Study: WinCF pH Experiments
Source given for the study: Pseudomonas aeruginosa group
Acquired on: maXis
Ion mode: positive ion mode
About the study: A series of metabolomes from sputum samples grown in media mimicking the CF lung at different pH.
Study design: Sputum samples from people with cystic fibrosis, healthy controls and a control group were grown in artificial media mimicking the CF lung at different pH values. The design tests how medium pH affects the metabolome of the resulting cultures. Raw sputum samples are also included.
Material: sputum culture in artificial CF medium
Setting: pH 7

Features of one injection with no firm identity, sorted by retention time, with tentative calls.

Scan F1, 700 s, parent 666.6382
(84.0883;10)
(95.0824;10)
(118.0486;12)
(124.0894;9)
(133.0889;10)
(154.1752;9)
(185.0733;10)
(211.0602;18)
(219.1443;10)
(225.0782;17)
(226.0824;12)
(252.2677;35) <C17H34N+>
(253.2704;11)
(264.2680;100) <C18H34N+>
(265.2747;43)
(282.2801;37) <C18H36NO+>
(283.2830;18)
(284.2908;10)
(371.2244;10)
(384.3839;13) <C24H50NO2+>
(483.5364;12)
(495.2662;12)
(607.3970;10)
(628.6072;21)
(629.6097;11) <C42H79NO2+•>
(646.6139;19)
(649.6489;11)
(663.6218;14)
What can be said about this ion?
Likely the lipid Cer 42:1;O3 (C42H83NO4, [M+H]+).

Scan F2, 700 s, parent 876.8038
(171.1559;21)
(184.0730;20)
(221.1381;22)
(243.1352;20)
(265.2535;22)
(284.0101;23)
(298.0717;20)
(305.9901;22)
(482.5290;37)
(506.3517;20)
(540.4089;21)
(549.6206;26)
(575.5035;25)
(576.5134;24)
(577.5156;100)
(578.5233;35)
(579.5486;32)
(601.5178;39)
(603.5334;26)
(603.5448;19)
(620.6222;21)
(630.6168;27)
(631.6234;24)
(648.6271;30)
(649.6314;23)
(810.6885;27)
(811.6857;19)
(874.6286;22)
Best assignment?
Tentative composition C55H106NO6+.

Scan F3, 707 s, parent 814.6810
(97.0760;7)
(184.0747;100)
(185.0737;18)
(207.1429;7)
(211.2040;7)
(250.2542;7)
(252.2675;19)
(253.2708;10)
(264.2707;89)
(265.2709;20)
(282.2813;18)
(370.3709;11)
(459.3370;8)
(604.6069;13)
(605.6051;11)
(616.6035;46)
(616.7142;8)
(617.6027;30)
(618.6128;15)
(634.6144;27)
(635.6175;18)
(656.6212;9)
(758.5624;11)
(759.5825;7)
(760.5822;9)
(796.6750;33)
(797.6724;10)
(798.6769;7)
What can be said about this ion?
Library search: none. No formula scored well. Losses from the precursor: C6H12O6 to 634.6144. Low-mass fragments fit 97.0760 C5H9N2+.

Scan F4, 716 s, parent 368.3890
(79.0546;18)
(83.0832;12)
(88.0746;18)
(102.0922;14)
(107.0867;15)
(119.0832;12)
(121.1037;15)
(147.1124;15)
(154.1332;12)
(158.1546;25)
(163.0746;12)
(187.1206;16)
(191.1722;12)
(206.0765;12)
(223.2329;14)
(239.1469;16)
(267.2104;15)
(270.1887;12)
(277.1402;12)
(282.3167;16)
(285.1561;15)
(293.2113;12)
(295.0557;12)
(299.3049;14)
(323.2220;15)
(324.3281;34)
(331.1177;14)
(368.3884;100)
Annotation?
Tentative composition C24H50NO+.

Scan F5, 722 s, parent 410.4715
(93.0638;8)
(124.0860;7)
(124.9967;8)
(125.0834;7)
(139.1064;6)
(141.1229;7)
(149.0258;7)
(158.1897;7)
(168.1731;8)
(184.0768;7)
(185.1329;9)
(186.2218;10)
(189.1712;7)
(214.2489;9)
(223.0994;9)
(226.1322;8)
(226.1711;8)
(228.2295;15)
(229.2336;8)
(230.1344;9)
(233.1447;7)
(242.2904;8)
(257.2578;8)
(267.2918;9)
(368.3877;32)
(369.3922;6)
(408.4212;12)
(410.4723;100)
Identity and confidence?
Tentative composition C28H60N+.

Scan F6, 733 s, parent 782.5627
(86.0955;5) <C5H12N+>
(126.0648;4)
(137.1033;5)
(146.9806;10) <C2H5NaO4P+>
(184.0722;100)
(185.0781;4)
(231.1198;5) <C9H20NaO5+>
(282.2812;4)
(286.1754;5)
(290.2113;5) <C18H28NO2+>
(295.1410;7)
(494.5230;7)
(495.5280;5)
(522.5424;4)
(597.4805;7)
(599.4874;6)
(600.5049;5) <C33H72NNaO4P+>
(646.4787;4)
(663.4897;4)
(683.5889;4)
(721.4678;5)
(722.4877;5)
(723.4811;7)
(724.5161;5)
(775.6269;5)
(780.5483;11)
(780.8351;13)
(782.5651;10) <C42H82NNaO8P+ precursor>
Identity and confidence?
Tentative composition C42H82NNaO8P+. This ion alone may not settle the call.

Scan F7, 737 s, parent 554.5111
(107.0821;6)
(113.0608;6)
(130.1599;7) <C8H20N+>
(137.1330;6) <C10H17+>
(139.1526;8)
(149.1318;7) <C11H17+>
(151.1608;6)
(178.9341;8)
(181.0525;11)
(226.2488;13)
(227.2503;6)
(252.2706;28)
(253.2762;13)
(254.2850;21) <C17H36N+>
(255.2835;6)
(264.2669;100) <C18H34N+>
(264.2988;6)
(265.2670;40)
(266.2821;8) <C18H36N+>
(268.2953;7)
(270.2788;6) <C17H36NO+>
(282.2820;9)
(282.3116;18)
(377.2173;6)
(464.5198;11) <C32H66N+ (loss of C2H2O4)>
(534.5635;9)
(538.5192;7)
(551.6312;12)
Identity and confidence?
A weak lead: Cer 34:1;O3, C34H67NO4, [M+H]+.

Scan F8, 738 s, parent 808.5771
(97.1007;16) <C7H13+>
(141.1198;11)
(149.1026;15)
(184.0704;100)
(185.0734;13)
(223.1190;14)
(227.2144;10)
(264.2701;31) <C18H34N+>
(274.1159;14) <C10H22NNaO4P+>
(282.2986;12)
(286.3106;15) <C18H40NO+>
(291.2187;13) <C18H29NO2+•>
(383.3420;11)
(418.3360;11)
(451.4391;13)
(482.5309;13) <C32H68NO+>
(511.5511;13)
(522.5709;13)
(524.5630;11)
(551.4854;13)
(578.5273;12)
(601.5097;10)
(625.5319;11)
(626.5092;15)
(667.4713;15) <C38H68O7P+>
(747.4733;13)
(749.5063;11) <C41H75NaO8P+ (loss of C3H9N)>
(808.5814;28) <C44H84NNaO8P+ precursor>
Annotation?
Tentative composition C44H84NNaO8P+. This ion alone may not settle the call.

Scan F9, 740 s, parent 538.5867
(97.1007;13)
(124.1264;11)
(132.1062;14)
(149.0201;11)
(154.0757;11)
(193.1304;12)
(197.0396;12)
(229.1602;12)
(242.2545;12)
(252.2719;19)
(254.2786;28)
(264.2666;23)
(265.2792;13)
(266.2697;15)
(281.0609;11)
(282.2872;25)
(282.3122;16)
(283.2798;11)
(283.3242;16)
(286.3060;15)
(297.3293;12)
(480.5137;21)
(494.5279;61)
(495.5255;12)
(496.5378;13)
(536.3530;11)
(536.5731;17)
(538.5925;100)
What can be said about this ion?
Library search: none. No formula scored well. Losses from the precursor: C3H6 to 496.5378. Low-mass fragments fit 97.1007 C7H13+.

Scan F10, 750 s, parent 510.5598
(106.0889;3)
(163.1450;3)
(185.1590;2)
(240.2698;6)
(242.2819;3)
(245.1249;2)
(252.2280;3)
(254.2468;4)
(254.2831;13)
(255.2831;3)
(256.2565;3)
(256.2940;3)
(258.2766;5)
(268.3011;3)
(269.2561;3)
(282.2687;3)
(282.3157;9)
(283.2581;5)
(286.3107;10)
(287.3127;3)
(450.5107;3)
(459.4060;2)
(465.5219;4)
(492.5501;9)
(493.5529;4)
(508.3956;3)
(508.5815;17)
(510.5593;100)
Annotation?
Tentative composition C34H72NO+.

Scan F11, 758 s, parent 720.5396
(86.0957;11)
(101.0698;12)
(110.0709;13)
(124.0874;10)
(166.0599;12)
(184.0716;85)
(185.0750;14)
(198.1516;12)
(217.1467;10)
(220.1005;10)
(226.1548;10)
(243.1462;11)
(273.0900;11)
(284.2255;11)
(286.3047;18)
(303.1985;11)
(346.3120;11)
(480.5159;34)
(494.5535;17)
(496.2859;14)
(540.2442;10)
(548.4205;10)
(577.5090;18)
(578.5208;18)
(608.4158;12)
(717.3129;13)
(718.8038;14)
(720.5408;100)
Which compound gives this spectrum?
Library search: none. No formula scored well. Low-mass fragments fit 101.0698 C4H9N2O+, 86.0957 C5H12N+.

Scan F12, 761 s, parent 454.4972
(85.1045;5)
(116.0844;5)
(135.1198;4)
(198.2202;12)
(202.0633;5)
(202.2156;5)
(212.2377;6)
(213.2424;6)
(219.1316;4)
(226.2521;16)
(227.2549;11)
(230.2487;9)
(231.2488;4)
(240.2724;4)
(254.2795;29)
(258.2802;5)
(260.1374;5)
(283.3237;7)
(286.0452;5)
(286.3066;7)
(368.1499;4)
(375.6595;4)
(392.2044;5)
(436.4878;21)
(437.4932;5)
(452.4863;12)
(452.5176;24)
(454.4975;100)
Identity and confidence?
Tentative composition C30H64NO+. This scan alone may not settle the call.

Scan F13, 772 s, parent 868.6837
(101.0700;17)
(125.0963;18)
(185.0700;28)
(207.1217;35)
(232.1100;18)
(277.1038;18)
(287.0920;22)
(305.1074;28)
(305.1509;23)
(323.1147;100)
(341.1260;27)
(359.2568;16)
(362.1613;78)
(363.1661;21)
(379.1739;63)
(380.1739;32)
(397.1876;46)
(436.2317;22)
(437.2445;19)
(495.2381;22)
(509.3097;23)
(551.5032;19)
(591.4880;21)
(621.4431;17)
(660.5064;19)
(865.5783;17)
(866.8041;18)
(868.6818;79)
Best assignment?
Tentative composition C48H95NNaO10+. This ion alone may not settle the call.

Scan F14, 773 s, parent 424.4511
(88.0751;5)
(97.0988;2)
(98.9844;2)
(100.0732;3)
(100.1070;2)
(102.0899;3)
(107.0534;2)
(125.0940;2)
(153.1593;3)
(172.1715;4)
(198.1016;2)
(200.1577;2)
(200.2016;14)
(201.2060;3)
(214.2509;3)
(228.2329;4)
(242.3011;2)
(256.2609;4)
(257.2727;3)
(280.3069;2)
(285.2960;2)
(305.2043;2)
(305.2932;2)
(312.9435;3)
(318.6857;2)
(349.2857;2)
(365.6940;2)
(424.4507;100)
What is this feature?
Likely formula C28H57NO ([M+H]+, ion C28H58NO+).

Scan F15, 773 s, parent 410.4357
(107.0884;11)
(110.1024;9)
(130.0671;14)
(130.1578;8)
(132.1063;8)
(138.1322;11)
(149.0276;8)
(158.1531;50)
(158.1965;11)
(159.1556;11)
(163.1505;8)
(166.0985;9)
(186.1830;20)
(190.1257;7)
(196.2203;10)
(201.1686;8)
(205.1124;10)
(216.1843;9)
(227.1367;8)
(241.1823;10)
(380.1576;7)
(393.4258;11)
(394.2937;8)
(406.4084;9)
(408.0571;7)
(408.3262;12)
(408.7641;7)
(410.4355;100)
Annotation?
Tentative composition C27H56NO+.

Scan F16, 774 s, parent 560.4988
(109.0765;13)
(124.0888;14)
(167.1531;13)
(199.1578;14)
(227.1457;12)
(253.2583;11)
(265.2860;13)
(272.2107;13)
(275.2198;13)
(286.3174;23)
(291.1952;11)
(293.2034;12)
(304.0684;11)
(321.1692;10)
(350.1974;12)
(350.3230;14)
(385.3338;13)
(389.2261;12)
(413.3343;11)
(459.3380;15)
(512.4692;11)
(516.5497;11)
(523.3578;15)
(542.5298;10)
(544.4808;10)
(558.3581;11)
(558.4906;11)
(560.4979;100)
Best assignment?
Tentative composition C34H67NNaO3+. This ion alone may not settle the call.

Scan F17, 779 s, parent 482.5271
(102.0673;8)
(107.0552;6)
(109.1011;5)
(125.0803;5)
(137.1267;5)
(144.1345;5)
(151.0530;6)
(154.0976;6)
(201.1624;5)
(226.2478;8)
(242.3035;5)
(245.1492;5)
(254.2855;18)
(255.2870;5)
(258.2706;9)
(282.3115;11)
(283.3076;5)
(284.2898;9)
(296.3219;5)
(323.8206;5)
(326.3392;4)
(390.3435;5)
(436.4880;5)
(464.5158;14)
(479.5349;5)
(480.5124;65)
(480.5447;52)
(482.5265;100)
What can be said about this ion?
Ion formula C32H68NO+; adduct and structure open. This scan alone may not settle the call.

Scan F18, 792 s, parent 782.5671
(86.0985;4)
(124.0872;10)
(146.9822;19)
(149.0981;4)
(184.0727;100)
(184.1014;4)
(185.0754;6)
(207.1008;3)
(226.9483;4)
(234.0828;3)
(247.1199;8)
(247.1699;4)
(297.0934;14)
(336.1441;3)
(353.1522;4)
(560.4993;4)
(577.5195;6) <C37H69O4+>
(597.4873;4)
(599.5000;7) <C39H67O4+>
(601.5070;4)
(721.4833;7)
(722.4761;4)
(723.4843;14)
(724.4965;6)
(725.5038;3)
(736.6011;3)
(780.5450;13)
(782.5663;19) <C44H81NO8P+ precursor>
What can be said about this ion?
Likely formula C44H80NO8P ([M+H]+, ion C44H81NO8P+).

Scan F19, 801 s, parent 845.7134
(95.0822;7)
(104.1103;7)
(178.1218;9) <C11H16NO+>
(184.0722;100)
(185.0779;16)
(186.0938;10)
(201.0956;7)
(204.0829;7)
(264.2578;7)
(420.8331;9)
(478.3320;9)
(482.0825;7)
(538.3440;8)
(560.5265;8)
(566.5193;7)
(603.5314;9)
(604.5402;7) <C35H75NO4P+>
(604.5867;7)
(613.8351;8)
(661.6213;19)
(662.6343;19)
(686.5944;8)
(703.6403;11)
(718.7775;7)
(749.1165;9)
(843.6309;10)
(844.0120;8)
(845.7102;19) <C48H98N2O7P+ precursor>
Which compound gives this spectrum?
A weak lead: PC O-40:2, C48H94NO7P, [M+NH4]+.
